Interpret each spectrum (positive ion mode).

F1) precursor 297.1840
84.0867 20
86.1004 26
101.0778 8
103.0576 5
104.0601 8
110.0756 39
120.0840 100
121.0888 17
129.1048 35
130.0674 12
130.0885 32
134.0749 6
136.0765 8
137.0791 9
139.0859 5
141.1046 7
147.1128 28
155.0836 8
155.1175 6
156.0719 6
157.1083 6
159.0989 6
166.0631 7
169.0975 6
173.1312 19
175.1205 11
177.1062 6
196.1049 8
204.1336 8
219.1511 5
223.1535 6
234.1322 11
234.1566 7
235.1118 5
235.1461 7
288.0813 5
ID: Fragments with one fitting formula: 147.1128 C6H15N2O2+. Elutes at 3.1 min.

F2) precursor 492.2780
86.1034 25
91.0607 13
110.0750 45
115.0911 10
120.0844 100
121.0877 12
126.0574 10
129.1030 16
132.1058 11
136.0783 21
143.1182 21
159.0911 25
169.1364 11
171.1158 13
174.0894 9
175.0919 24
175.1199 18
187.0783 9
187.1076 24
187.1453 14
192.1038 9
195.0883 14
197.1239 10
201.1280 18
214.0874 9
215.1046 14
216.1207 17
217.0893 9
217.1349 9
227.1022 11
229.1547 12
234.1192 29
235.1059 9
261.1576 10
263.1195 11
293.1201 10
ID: Fragments with one fitting formula: 129.1030 C6H13N2O+. Elutes at 3.9 min.

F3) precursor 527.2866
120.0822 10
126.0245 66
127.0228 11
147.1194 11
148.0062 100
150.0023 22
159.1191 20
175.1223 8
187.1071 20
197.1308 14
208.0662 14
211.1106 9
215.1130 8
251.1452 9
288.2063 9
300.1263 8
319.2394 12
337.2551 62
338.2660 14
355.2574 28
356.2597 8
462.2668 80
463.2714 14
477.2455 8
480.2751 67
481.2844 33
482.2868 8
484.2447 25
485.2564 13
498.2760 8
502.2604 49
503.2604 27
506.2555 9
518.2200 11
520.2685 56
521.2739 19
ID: Precursor loses CH2O2 to 481.2844. Fragments with one fitting formula: 120.0822 C8H10N+. Elutes at 4.1 min.

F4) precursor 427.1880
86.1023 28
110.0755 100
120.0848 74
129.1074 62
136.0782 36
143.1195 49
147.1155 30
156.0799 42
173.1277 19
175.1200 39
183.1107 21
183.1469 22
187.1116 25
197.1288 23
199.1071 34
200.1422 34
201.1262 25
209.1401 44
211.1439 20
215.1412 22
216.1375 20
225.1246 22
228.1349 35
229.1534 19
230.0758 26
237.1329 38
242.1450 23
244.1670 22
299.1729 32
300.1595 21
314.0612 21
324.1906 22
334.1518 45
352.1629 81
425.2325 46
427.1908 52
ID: Fragments with one fitting formula: 143.1195 C7H15N2O+. Elutes at 3.1 min.

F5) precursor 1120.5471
147.0417 3
187.1145 3
191.0996 3
204.0850 4
229.1506 4
287.1485 3
360.2225 3
366.1329 4
380.1436 8
398.1668 17 C15H28NO11+
399.1837 3 C23H27O6+
444.2270 3 C21H34NO9+
467.3259 3
493.2285 3 C22H37O12+
497.2379 12
498.2477 3
607.3038 3
628.3268 72 C35H48O10+•
629.3344 20 C35H49O10+
630.3351 10
652.3611 4
741.4151 11 C31H65O19+
742.4274 4 C34H64NO16+
762.3164 3
873.3942 3
890.4086 14 C41H64NO20+
891.3849 3 C41H63O21+
901.4775 3
909.4193 3 C38H69O24+
989.4636 12 C47H73O22+ loss of C6H13NO2
990.4545 7 C46H72NO22+ loss of C7H14O2
1103.5687 3
1112.7028 3
1118.4817 3
1118.5320 5
1120.5576 100 precursor
ID: Ion formula probably C53H86NO24+. Elutes at 4.0 min.

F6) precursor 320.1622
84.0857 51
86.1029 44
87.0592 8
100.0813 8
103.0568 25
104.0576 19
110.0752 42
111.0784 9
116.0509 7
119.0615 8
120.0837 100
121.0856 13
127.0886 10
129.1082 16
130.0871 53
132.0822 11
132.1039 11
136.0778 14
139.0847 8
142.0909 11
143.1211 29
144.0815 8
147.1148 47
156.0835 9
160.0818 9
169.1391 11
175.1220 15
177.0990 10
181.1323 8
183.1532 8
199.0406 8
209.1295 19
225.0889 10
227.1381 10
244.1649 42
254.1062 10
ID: Fragments with one fitting formula: 144.0815 C10H10N+, 132.0822 C9H10N+, 130.0871 C6H12NO2+, 116.0509 C8H6N+. Elutes at 3.1 min.

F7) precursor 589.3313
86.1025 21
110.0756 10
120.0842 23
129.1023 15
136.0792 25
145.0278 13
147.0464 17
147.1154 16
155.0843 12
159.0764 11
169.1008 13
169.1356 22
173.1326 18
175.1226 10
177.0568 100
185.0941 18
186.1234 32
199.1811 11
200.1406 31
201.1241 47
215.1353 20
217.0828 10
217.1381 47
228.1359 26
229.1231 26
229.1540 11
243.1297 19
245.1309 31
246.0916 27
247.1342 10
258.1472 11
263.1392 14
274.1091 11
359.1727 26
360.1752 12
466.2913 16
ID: Fragments with one fitting formula: 173.1326 C13H17+, 159.0764 C6H11N2O3+. Elutes at 3.7 min.

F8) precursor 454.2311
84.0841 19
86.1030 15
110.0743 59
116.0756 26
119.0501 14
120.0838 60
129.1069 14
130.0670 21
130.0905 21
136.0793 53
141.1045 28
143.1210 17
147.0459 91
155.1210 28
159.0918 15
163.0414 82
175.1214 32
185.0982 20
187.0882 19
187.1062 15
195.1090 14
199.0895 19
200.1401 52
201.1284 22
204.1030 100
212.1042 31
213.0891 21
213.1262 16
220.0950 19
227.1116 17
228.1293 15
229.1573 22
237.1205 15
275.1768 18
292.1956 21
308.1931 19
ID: C25H32N3O5+; most likely C25H31N3O5 as [M+H]+. No structure assigned. Elutes at 3.5 min.

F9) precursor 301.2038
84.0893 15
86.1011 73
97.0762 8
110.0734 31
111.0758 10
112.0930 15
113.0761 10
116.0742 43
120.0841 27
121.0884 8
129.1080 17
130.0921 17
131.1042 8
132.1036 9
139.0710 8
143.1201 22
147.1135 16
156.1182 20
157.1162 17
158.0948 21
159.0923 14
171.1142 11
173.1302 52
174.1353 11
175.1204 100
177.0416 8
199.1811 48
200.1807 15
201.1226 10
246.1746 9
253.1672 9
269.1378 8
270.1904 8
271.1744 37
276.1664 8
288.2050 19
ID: Fragments with one fitting formula: 159.0923 C10H11N2+, 97.0762 C5H9N2+. Elutes at 3.4 min.

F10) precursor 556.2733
86.1035 22
110.0731 17
116.0747 10
120.0846 40
129.1084 26
130.0663 10 C9H8N+
132.1008 9
136.0396 10 C7H6NO2+
136.0819 15
147.0795 11 C8H9N3+•
147.1144 9 C6H15N2O2+
155.0815 9 C7H11N2O2+
157.0776 9 C10H9N2+
157.1383 13
173.1299 10 C8H17N2O2+
185.1296 19 C9H17N2O2+
187.1065 11
187.1462 13
199.1831 19
201.0923 9 C13H13O2+
201.1258 10 C12H15N3+•
215.1399 25 C10H19N2O3+
217.1363 31
227.1737 11
229.1550 100 C11H21N2O3+
233.1158 11 C12H15N3O2+•
237.1231 14
242.1550 13 C16H20NO+
245.0744 11
265.1547 19
277.1171 11
317.1806 12 C22H23NO+•
426.2701 11
511.2447 9
554.2560 21
556.2807 20 precursor
ID: [M+H]+ of C28H37N5O7; a weak lead is Leu-enkephalin, CC(C)CC(NC(=O)C(Cc1ccccc1)NC(=O)CNC(=O)CNC(=O)C(N)Cc1ccc(O)cc1)C(=O)O or something close to it. Elutes at 4.0 min.
Possible structures for C28H37N5O7 [M+H]+ (probability): Leu-enkephalin, CC(C)CC(NC(=O)C(Cc1ccccc1)NC(=O)CNC(=O)CNC(=O)C(N)Cc1ccc(O)cc1)C(=O)O, p=0.38 | other, p=0.62

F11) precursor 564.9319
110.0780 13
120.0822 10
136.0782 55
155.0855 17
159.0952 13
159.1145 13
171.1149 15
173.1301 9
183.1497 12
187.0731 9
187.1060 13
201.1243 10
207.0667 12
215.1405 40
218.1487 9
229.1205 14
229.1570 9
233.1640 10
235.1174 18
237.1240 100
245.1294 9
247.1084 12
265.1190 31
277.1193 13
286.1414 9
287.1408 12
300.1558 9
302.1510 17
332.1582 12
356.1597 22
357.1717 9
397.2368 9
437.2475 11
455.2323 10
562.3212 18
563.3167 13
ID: Fragments with one fitting formula: 155.0855 C12H11+, 120.0822 C8H10N+. Elutes at 4.0 min.

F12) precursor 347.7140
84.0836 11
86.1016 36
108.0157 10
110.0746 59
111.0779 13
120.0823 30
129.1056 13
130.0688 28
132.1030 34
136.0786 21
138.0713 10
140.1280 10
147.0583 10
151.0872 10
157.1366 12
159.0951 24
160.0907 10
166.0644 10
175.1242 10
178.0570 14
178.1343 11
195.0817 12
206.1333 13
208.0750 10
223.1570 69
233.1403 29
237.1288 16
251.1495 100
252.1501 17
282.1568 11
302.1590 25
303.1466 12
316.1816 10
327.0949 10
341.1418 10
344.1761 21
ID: Fragments with one fitting formula: 132.1030 C6H14NO2+, 120.0823 C8H10N+. Commonly read as 120.0823 (phenylalanine immonium), though other structures fit. Elutes at 3.8 min.

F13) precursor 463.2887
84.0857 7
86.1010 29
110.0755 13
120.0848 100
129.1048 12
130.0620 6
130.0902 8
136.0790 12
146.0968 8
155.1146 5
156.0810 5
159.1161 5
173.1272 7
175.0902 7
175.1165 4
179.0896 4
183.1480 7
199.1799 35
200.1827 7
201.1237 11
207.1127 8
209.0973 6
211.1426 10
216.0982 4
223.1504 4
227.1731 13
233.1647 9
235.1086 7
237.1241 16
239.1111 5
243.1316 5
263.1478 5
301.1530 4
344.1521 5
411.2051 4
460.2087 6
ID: Ion formula probably C24H39N4O5+. Some main peaks are unassigned, so the spectrum may be mixed. Elutes at 3.9 min.

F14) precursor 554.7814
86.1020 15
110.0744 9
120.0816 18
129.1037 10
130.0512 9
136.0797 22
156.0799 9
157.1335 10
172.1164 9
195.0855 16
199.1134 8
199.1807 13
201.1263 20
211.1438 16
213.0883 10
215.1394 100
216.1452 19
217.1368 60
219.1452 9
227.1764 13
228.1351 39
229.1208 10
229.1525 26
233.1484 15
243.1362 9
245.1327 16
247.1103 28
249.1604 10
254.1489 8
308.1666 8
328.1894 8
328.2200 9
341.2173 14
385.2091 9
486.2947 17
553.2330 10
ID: Fragments with one fitting formula: 130.0512 C5H8NO3+, 129.1037 C6H13N2O+, 120.0816 C8H10N+. Commonly read as 120.0816 (phenylalanine immonium), though other structures fit. Elutes at 3.8 min.

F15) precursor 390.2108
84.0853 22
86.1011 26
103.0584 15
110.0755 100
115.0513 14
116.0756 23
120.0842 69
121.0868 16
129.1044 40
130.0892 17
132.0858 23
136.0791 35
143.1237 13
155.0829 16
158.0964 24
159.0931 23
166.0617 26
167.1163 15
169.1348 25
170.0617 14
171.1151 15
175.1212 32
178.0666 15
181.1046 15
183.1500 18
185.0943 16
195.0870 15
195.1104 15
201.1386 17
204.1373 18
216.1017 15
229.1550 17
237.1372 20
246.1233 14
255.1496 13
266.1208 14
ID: Fragments with one fitting formula: 169.1348 C9H17N2O+, 158.0964 C11H12N+. Elutes at 3.3 min.

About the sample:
Source: Mus musculus
Mass spectrometer: maXis 4G
Sample: treatment: PLT bile acid gavage; material: ileum; extract: methanol-water (7:3)
Title: Bile acids gavage experiment
